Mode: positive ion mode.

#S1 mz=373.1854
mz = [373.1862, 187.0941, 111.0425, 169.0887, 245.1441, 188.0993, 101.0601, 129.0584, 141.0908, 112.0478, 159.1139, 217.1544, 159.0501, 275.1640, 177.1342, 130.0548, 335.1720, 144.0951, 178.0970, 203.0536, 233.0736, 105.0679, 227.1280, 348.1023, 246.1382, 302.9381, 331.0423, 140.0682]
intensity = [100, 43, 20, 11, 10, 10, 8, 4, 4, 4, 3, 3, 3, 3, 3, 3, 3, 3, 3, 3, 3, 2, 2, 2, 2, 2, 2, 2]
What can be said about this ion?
Composition C18H29O8+; not identified further. A better scan would help confirm this. It comes off at 313 s.

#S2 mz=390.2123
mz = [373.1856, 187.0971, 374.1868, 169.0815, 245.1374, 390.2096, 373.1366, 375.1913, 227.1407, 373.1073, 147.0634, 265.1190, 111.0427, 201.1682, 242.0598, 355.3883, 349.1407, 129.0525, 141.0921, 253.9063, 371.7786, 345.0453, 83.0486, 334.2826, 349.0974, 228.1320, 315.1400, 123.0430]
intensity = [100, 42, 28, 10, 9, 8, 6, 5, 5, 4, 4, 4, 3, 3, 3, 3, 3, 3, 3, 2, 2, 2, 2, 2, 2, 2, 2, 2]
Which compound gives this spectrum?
Mass differences fit NH3 to 373.1856. Likely formula C18H28O8 ([M+NH4]+, ion C18H32NO8+). A better scan would help confirm this. (p = 0.92). It comes off at 314 s.

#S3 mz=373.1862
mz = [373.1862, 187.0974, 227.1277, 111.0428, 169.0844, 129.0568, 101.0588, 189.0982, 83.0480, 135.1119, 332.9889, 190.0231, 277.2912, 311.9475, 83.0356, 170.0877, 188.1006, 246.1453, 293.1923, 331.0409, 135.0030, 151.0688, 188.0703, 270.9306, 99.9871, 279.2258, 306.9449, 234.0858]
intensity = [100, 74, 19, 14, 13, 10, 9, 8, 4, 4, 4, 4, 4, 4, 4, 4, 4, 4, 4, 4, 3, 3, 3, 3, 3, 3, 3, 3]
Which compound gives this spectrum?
Mass differences fit C6H10O4 to 227.1277. Composition C18H29O8+; not identified further. A better scan would help confirm this. (p = 0.94). It comes off at 314 s.

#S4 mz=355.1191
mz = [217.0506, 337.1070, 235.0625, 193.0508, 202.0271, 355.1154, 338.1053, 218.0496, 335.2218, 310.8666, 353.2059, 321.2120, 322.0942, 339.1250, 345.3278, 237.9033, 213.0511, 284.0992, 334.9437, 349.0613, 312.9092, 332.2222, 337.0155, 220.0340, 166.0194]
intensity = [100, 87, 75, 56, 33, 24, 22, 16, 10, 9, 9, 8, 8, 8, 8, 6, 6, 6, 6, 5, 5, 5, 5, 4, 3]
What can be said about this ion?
Mass differences fit H2O to 337.1070. Tentative composition C20H19O6+. A better scan would help confirm this. (p = 0.84). It comes off at 315 s.
Structure candidates for C20H18O6 [M+H]+, most likely first: CCOc1cc(C=C2C(=O)OC(C)(c3ccccc3)OC2=O)ccc1O (0.07) | CC(=CCc1c(O)ccc2c1OC(c1ccc(O)cc1)CC2=O)C(=O)O (0.03) | other (0.90)

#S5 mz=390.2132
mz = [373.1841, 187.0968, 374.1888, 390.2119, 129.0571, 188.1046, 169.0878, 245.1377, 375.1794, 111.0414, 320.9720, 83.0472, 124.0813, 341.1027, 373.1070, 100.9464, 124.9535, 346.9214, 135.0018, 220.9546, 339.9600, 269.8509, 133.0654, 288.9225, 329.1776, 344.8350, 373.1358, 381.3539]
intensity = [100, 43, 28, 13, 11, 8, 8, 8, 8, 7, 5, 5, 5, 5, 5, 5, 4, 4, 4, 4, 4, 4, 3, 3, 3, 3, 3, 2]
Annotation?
Mass differences fit NH3 to 373.1841. Likely formula C18H28O8 ([M+NH4]+, ion C18H32NO8+). A better scan would help confirm this. (p = 0.92). It comes off at 316 s.

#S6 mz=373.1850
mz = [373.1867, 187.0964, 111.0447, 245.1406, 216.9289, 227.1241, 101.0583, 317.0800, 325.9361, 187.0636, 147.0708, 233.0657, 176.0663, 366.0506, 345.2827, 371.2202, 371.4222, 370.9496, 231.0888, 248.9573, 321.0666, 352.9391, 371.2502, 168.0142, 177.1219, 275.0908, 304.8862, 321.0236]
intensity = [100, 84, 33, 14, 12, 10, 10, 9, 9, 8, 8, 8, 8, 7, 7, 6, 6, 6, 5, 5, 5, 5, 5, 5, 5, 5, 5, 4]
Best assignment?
Composition C18H29O8+; not identified further. A better scan would help confirm this. (p = 0.94). It comes off at 316 s.

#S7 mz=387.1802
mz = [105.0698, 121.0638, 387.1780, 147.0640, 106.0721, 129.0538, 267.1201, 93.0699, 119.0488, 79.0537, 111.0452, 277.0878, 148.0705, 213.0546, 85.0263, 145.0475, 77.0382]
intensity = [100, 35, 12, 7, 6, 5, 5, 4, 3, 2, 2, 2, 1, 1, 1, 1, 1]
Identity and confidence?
[M+H]+ of C22H26O6; best candidate, uncertain: Cc1ccc(C2OC3COC(c4ccc(C)cc4)OC3C(C(O)CO)O2)cc1. (p = 0.50). It comes off at 321 s.
Structure candidates for C22H26O6 [M+H]+, most likely first: Cc1ccc(C2OC3COC(c4ccc(C)cc4)OC3C(C(O)CO)O2)cc1 (0.50) | Cc1ccc(C2OCC(C3OC(c4ccc(C)cc4)OC3C(O)CO)O2)cc1 (0.05) | Cc1ccc(C2OCC(C(O)C(O)C3COC(c4ccc(C)cc4)O3)O2)cc1 (0.04) | other (0.41)

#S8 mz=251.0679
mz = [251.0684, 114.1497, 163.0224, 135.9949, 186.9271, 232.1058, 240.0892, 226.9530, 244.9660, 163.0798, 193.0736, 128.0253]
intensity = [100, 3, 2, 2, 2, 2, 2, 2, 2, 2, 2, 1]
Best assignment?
Composition C14H12NaO3+; not identified further. Another ion of the same compound would help confirm this. It comes off at 322 s.

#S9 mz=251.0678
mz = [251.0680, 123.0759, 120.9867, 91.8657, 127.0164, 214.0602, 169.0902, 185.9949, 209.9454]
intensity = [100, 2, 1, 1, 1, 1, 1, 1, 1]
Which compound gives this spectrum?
Composition C14H12NaO3+; not identified further. Another ion of the same compound would help confirm this. It comes off at 325 s.

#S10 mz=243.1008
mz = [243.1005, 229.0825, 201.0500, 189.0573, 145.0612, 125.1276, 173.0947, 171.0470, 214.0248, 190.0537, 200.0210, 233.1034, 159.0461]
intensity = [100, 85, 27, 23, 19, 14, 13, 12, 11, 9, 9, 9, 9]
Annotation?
Composition C15H15O3+; not identified further. A better scan would help confirm this. Much of the strong signal is not assigned to this ion. It comes off at 327 s.

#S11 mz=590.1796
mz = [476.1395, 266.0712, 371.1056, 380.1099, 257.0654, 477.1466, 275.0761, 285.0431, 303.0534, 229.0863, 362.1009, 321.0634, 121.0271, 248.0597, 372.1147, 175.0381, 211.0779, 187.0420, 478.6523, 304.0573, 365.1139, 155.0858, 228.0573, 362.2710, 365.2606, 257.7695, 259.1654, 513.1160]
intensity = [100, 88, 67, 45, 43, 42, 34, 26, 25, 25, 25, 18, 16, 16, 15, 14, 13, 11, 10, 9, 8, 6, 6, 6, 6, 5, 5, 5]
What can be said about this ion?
Mass differences fit C12H20O10 to 266.0712. By mass alone: 155.0858 C12H11+. Tentative formulas, best first: C35H28NO8+ (94% of fragment height). It comes off at 327 s.

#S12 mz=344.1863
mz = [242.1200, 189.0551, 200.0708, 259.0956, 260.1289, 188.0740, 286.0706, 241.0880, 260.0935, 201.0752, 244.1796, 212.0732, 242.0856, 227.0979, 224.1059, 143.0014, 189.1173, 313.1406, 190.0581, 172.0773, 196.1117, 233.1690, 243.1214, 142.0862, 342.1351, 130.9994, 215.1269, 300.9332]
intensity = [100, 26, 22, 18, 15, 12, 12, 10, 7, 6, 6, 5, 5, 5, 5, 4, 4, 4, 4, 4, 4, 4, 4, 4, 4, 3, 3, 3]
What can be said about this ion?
Tentative composition C20H26NO4+. A better scan would help confirm this. It comes off at 331 s.

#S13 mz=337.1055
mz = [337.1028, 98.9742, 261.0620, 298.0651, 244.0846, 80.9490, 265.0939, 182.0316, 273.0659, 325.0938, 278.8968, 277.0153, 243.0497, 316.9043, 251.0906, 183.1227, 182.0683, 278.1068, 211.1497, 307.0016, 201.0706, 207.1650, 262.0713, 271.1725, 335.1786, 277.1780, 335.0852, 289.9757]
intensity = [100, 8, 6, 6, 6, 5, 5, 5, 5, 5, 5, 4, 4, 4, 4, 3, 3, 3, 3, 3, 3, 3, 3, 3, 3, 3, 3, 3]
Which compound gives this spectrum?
Tentative composition C18H18NaO5+. Another ion of the same compound would help confirm this. It comes off at 333 s.

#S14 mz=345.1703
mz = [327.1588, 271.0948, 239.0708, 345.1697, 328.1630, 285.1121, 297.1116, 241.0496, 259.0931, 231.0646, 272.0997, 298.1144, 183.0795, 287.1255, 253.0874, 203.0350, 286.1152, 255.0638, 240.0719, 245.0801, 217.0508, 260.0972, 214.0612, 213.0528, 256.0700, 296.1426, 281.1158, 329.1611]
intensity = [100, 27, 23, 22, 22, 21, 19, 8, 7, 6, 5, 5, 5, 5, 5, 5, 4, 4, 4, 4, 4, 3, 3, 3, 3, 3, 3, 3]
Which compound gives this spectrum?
Mass differences fit H2O to 327.1588. Fragment formulas: 327.1588 C20H23O4+, 271.0948 C16H15O4+. Likely formula C20H24O5 ([M+H]+, ion C20H25O5+). (p = 0.83). It comes off at 336 s.

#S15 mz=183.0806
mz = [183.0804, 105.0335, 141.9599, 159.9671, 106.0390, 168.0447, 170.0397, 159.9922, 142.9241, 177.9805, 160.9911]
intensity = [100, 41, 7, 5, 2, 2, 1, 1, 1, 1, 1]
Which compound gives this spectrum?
Mass differences fit C6H6 to 105.0335. [M+H]+ of C13H10O, probably Benzophenone, O=C(c1ccccc1)c1ccccc1. Class: Benzene and substituted derivatives. A better scan would help confirm this. (p = 0.87). It comes off at 338 s.
Structure candidates for C13H10O [M+H]+, most likely first: Benzophenone, O=C(c1ccccc1)c1ccccc1 (0.87) | other (0.13)

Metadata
Species: Citrus sinensis
MS platform: maXis 4G
Preparation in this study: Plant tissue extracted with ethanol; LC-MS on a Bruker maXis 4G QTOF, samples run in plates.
Sample: genotype: rootstock: 897 (Cleo x Flying Dragon Trifoliate); material: Roots; hlb disease rating: 4; strain: Ruby Red; health: Sick
Data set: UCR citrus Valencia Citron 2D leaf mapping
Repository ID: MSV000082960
